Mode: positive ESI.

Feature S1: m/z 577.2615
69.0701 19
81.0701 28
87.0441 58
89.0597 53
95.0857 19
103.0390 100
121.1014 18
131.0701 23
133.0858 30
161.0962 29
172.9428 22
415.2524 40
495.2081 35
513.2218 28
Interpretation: Low-mass fragments fit 121.1014 C9H13+, 103.0390 C4H7O3+, 95.0857 C7H11+, 89.0597 C4H9O2+, 87.0441 C4H7O2+, 81.0701 C6H9+, 69.0701 C5H9+. Commonly read as 89.0597 (polyethylene glycol unit), though other structures fit. No formula scored well. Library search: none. tR 5.1 min.

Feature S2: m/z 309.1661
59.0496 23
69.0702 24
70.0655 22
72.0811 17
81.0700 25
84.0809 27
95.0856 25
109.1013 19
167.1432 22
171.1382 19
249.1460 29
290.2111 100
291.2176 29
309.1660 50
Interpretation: Precursor loses C2H4O2 to 249.1460. Low-mass fragments fit 171.1382 C10H19O2+, 167.1432 C11H19O+, 109.1013 C8H13+, 95.0856 C7H11+, 84.0809 C5H10N+, 81.0700 C6H9+, 72.0811 C4H10N+, 70.0655 C4H8N+, 69.0702 C5H9+, 59.0496 C3H7O+. Commonly read as 84.0809 (lysine or pipecolate immonium), 70.0655 (proline immonium), though other structures fit. No formula scored well. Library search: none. tR 5.0 min.

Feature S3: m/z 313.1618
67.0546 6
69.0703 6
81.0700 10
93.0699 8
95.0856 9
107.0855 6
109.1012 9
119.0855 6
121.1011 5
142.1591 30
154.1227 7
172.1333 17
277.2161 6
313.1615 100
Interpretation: Low-mass fragments fit 172.1333 C9H18NO2+, 154.1227 C9H16NO+, 142.1591 C9H20N+, 121.1011 C9H13+, 119.0855 C9H11+, 109.1012 C8H13+, 107.0855 C8H11+, 95.0856 C7H11+, 93.0699 C7H9+, 81.0700 C6H9+, 69.0703 C5H9+, 67.0546 C5H7+. No formula scored well. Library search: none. tR 5.0 min.

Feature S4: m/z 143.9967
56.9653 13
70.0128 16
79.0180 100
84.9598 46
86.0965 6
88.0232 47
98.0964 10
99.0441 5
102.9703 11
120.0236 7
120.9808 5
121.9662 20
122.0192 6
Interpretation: Low-mass fragments fit 79.0180 C5H3O+. No formula scored well. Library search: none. tR 5.1 min.

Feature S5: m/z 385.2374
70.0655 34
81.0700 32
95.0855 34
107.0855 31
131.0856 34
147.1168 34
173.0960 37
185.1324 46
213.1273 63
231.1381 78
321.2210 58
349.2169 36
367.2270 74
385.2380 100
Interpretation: Precursor loses H2O to 367.2270, 2 H2O to 349.2169, CH2O2 + H2O to 321.2210. Low-mass fragments fit 147.1168 C11H15+, 131.0856 C10H11+, 107.0855 C8H11+, 95.0855 C7H11+, 81.0700 C6H9+, 70.0655 C4H8N+. Commonly read as 70.0655 (proline immonium), though other structures fit. No formula scored well. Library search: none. tR 5.0 min.

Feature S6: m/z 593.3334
124.0757 11 C7H10NO+
180.1019 100 C10H14NO2+
181.1055 5
303.1697 45 C17H23N2O3+
343.1653 5 C19H23N2O4+
344.1714 6
Interpretation: [M+H]+ of C33H44N4O6; best candidate, uncertain: Urobilinogen, CCC1=C(C)C(Cc2[nH]c(Cc3[nH]c(CC4NC(=O)C(C)=C4CC)c(C)c3CCC(=O)O)c(CCC(=O)O)c2C)NC1=O. Class: Tetrapyrroles and derivatives. Confidence 0.70. tR 5.0 min.
Ranked candidates for C33H44N4O6 [M+H]+: Urobilinogen, CCC1=C(C)C(Cc2[nH]c(Cc3[nH]c(CC4NC(=O)C(C)=C4CC)c(C)c3CCC(=O)O)c(CCC(=O)O)c2C)NC1=O: 70%; CCC1=C(C)C(Cc2[nH]c(Cc3[nH]c(CC4NC(=O)C(CC)=C4C)c(C)c3CCC(=O)O)c(CCC(=O)O)c2C)NC1=O: 6%; none of these: 24%

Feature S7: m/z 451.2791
81.0700 52 C6H9+
85.0649 40 C5H9O+
93.0699 48 C7H9+
95.0855 50 C7H11+
109.1012 46 C8H13+
111.0804 100 C7H11O+
137.0597 51 C8H9O2+
165.0911 89 C10H13O2+
175.1483 62 C13H19+
177.0911 57 C11H13O2+
204.1748 39 C14H22N+
276.1954 84 C17H26NO2+
414.3011 56
451.2787 38 C24H39N2O6+ precursor
Interpretation: Best ion formula, uncertain: C24H39N2O6+. Confidence 0.53. tR 5.0 min.

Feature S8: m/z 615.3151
146.0578 11 C7H9NNaO+
188.0681 4 C9H11NNaO2+
202.0839 77 C10H13NNaO2+
281.1623 4 C16H22N2NaO+
313.1518 100
314.1547 8
325.1521 31
615.3149 7 C33H44N4NaO6+ precursor
Interpretation: Likely Urobilinogen, CCC1=C(C)C(Cc2[nH]c(Cc3[nH]c(CC4NC(=O)C(C)=C4CC)c(C)c3CCC(=O)O)c(CCC(=O)O)c2C)NC1=O (C33H44N4O6, [M+Na]+). Class: Tetrapyrroles and derivatives. Confidence 0.73. tR 5.1 min.
Ranked candidates for C33H44N4O6 [M+Na]+: Urobilinogen, CCC1=C(C)C(Cc2[nH]c(Cc3[nH]c(CC4NC(=O)C(C)=C4CC)c(C)c3CCC(=O)O)c(CCC(=O)O)c2C)NC1=O: 73%; CCC1=C(C)C(Cc2[nH]c(Cc3[nH]c(CC4NC(=O)C(CC)=C4C)c(C)c3CCC(=O)O)c(CCC(=O)O)c2C)NC1=O: 8%; none of these: 19%

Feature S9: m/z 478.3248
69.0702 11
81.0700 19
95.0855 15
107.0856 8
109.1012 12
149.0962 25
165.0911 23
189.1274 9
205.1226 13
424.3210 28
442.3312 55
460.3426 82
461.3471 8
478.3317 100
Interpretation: Low-mass fragments fit 149.0962 C10H13O+, 109.1012 C8H13+, 107.0856 C8H11+, 95.0855 C7H11+, 81.0700 C6H9+, 69.0702 C5H9+. No formula scored well. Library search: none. tR 5.0 min.

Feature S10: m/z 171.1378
57.0703 40 C4H9+
67.0545 4 C5H7+
73.0287 2 C3H5O2+
83.0858 2 C6H11+
88.0757 4
88.9526 10
102.0914 2
106.9631 2
109.1012 6 C8H13+
127.1117 4 C8H15O+
148.0186 2
171.1379 100 C10H19O2+ precursor
Interpretation: Tentatively 2-hydroxyethyl octanoate, CCCCCCCC(=O)OCCO or a related isomer (C10H20O3, [M+H-H2O]+). Confidence 0.51. tR 5.0 min.
Ranked candidates for C10H20O3 [M+H-H2O]+: 2-hydroxyethyl octanoate, CCCCCCCC(=O)OCCO: 36%; none of these: 64%

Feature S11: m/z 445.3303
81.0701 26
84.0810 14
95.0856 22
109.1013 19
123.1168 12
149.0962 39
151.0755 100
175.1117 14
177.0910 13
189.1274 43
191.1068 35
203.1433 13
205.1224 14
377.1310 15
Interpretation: Low-mass fragments fit 149.0962 C10H13O+, 123.1168 C9H15+, 109.1013 C8H13+, 95.0856 C7H11+, 84.0810 C5H10N+, 81.0701 C6H9+. No formula scored well. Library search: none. tR 5.1 min.

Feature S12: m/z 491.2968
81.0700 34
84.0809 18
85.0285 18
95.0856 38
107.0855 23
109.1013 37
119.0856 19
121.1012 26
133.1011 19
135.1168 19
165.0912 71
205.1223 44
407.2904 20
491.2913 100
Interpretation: Low-mass fragments fit 135.1168 C10H15+, 121.1012 C9H13+, 119.0856 C9H11+, 109.1013 C8H13+, 107.0855 C8H11+, 95.0856 C7H11+, 85.0285 C4H5O2+, 84.0809 C5H10N+, 81.0700 C6H9+. Commonly read as 84.0809 (lysine or pipecolate immonium), though other structures fit. Ranked ion formulas (unconfirmed): C23H43N2O9+ 0.21. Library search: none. tR 5.0 min.

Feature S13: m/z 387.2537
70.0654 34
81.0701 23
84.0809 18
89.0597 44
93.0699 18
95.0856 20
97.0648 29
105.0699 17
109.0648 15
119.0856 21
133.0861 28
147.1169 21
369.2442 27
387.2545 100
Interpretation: Precursor loses H2O to 369.2442. Low-mass fragments fit 147.1169 C11H15+, 119.0856 C9H11+, 109.0648 C7H9O+, 105.0699 C8H9+, 97.0648 C6H9O+, 95.0856 C7H11+, 93.0699 C7H9+, 89.0597 C4H9O2+, 84.0809 C5H10N+, 81.0701 C6H9+, 70.0654 C4H8N+. Commonly read as 89.0597 (polyethylene glycol unit), 84.0809 (lysine or pipecolate immonium), 70.0654 (proline immonium), though other structures fit. No formula scored well. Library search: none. tR 5.0 min.

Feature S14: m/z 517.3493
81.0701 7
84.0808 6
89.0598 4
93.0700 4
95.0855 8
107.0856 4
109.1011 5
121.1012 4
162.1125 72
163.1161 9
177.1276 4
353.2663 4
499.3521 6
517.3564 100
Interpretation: Low-mass fragments fit 162.1125 C7H16NO3+, 121.1012 C9H13+, 109.1011 C8H13+, 107.0856 C8H11+, 95.0855 C7H11+, 93.0700 C7H9+, 89.0598 C4H9O2+, 84.0808 C5H10N+, 81.0701 C6H9+. Ranked ion formulas (unconfirmed): C26H49N2O8+ 0.14. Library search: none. tR 5.0 min.

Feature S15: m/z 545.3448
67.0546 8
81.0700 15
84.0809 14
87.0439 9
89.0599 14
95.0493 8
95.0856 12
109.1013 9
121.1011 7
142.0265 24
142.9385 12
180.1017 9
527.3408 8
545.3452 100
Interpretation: Low-mass fragments fit 121.1011 C9H13+, 109.1013 C8H13+, 95.0856 C7H11+, 95.0493 C6H7O+, 89.0599 C4H9O2+, 87.0439 C4H7O2+, 84.0809 C5H10N+, 81.0700 C6H9+, 67.0546 C5H7+. Commonly read as 89.0599 (polyethylene glycol unit), 84.0809 (lysine or pipecolate immonium), though other structures fit. No formula scored well. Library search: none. tR 5.0 min.

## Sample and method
Species: Homo sapiens
MS platform: Q Exactive
Study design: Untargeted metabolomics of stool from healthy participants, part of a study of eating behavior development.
Material: stool
Clinical group: healthy
Extract: ethanol-water (9:1)
Method: C18 RP-UHPLC, Q Exactive, positive mode
Title: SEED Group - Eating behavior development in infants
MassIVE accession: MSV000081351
